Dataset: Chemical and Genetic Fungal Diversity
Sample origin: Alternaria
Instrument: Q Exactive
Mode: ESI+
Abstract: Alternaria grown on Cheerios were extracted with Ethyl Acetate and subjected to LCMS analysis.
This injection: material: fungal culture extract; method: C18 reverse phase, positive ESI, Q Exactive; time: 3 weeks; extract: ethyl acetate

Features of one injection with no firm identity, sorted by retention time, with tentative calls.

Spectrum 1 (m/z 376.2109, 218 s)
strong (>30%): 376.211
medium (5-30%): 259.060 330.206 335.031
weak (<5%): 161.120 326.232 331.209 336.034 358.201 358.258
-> Best ion formula, uncertain: C21H30NO5+. This scan alone may not settle the call.

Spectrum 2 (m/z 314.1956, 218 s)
strong (>30%): 269.138 [C14H21O5+ loss of C2H7N]
medium (5-30%): 197.128 207.101 209.117 [C12H17O3+ loss of C4H11NO2] 225.110 227.028 251.127 [C14H19O4+ loss of C2H9NO] 270.141 296.039 297.033
-> The ion is C16H28NO5+. This scan alone may not settle the call.

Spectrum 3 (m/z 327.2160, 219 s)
strong (>30%): 76.039 81.070 [C6H9+] 93.070 [C7H9+] 95.085 [C7H11+] 109.101 [C8H13+] 121.101 137.059 [C8H9O2+ loss of C10H22O3] 156.138 273.184 [C18H25O2+ loss of 3 H2O] 291.195 [C18H27O3+ loss of 2 H2O]
-> Ion C18H31O5+, likely [M+H]+ of C18H30O5; structure open.

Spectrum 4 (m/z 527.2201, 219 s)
strong (>30%): 527.220 [precursor]
medium (5-30%): 416.152 [C16H27NNaO10+ loss of C6H9NO] 499.225 [C21H36N2NaO10+ loss of CO]
weak (<5%): 187.057 [C6H12NaO5+] 205.068 [C6H14NaO6+] 252.084 [C10H15NNaO5+] 363.152 [C16H24N2NaO6+ loss of C6H12O5] 417.155 465.219 [C21H34N2NaO8+ loss of CH2O3] 509.209 [C22H34N2NaO10+ loss of H2O]
-> Best ion formula, uncertain: C22H36N2NaO11+.

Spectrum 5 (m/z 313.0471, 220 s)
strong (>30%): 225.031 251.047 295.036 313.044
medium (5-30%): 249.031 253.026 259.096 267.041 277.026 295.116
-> Precursor loses H2O to 295.036, 2 H2O to 277.026, C2H4O2 to 253.026, CH2O2 + H2O to 249.031. Tentative formulas, best first: C13H14O7P+ (73% of fragment height); C14H14ClO6+ (73% of fragment height). Top candidate: [M+H]+ of C13H13O7P. Under C13H14O7P+: assigned ions: 295.036 C13H12O6P+, 277.026 C13H10O5P+, 267.041 C12H12O5P+, 253.026 C11H10O5P+, 251.047 C12H12O4P+, 249.031 C12H10O4P+, 225.031 C10H10O4P+.

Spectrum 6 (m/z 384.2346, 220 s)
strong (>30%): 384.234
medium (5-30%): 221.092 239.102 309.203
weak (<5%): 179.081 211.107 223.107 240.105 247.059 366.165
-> Best ion formula, uncertain: C18H35NNaO6+. This ion alone may not settle the call.

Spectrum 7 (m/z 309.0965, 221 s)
strong (>30%): 127.039 [C6H7O3+ loss of C9H10O4] 171.065 [C8H11O4+ loss of C7H6O3]
medium (5-30%): 59.049 [C3H7O+] 95.049 [C6H7O+] 111.044 [C6H7O2+ loss of C9H10O5] 139.039 [C7H7O3+ loss of C8H10O4] 153.054 [C8H9O3+ loss of C7H8O4] 196.071 309.096 [precursor]
weak (<5%): 111.007 [C5H3O3+ loss of C10H14O4]
-> Ion C15H17O7+, likely [M+H]+ of C15H16O7; structure open.

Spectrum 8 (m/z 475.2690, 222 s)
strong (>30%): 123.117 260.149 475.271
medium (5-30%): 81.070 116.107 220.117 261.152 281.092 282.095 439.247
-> The ion is C27H39O7+. This scan alone may not settle the call. Some main peaks are unassigned, so the spectrum may be mixed.

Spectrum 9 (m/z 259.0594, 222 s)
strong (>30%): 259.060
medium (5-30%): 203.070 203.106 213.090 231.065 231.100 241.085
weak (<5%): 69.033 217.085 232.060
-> Best ion formula, uncertain: C14H11O5+.

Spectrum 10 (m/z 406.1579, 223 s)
strong (>30%): 245.089 [C11H14N2NaO3+ loss of C6H11NO4] 263.100 [C11H16N2NaO4+ loss of C6H9NO3] 406.157 [precursor]
medium (5-30%): 104.070 [C4H10NO2+] 344.058 387.220 389.193
weak (<5%): 216.077 [C11H10N3O2+ loss of C6H15NaO5] 261.084 [C11H14N2NaO4+ loss of C6H11NO3] 387.168
-> Best ion formula, uncertain: C17H25N3NaO7+.

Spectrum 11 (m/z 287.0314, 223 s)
strong (>30%): 113.059 [C6H9O2+ loss of C7H3KO3] 269.021 [C13H10KO4+ loss of H2O]
medium (5-30%): 122.060 138.055 185.000 [C9H6KO2+ loss of C4H6O3] 195.020 [C11H8KO+ loss of C2H4O4] 227.010 [C11H8KO3+ loss of C2H4O2] 243.065 269.092 270.023
-> Ion C13H12KO5+, likely [M+K]+ of C13H12O5; structure open. This ion alone may not settle the call.

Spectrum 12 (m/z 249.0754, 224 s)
strong (>30%): 205.086 [C12H13O3+ loss of CO2] 249.076 [precursor]
medium (5-30%): 113.023 [C5H5O3+ loss of C8H8O2] 121.028 [C7H5O2+ loss of C6H8O3] 161.059 [C10H9O2+ loss of C3H4O3] 176.041 185.046 208.062 217.049 [C12H9O4+ loss of CH4O]
weak (<5%): 207.065 [C11H11O4+ loss of C2H2O]
-> Ion C13H13O5+, likely [M+H]+ of C13H12O5; structure open.

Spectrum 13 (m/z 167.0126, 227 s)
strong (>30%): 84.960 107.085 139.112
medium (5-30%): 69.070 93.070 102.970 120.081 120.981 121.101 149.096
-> Reads as inorganic or metal-containing ion. This scan alone may not settle the call.

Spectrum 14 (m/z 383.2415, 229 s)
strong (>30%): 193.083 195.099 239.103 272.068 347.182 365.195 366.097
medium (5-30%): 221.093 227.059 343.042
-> The ion is C21H35O6+. This scan alone may not settle the call.

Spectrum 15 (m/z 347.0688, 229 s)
strong (>30%): 100.112 329.058 [C16H13N2O4S+ loss of H2O] 347.069 [precursor]
medium (5-30%): 330.063
-> Best ion formula, uncertain: C16H15N2O5S+. This ion alone may not settle the call.
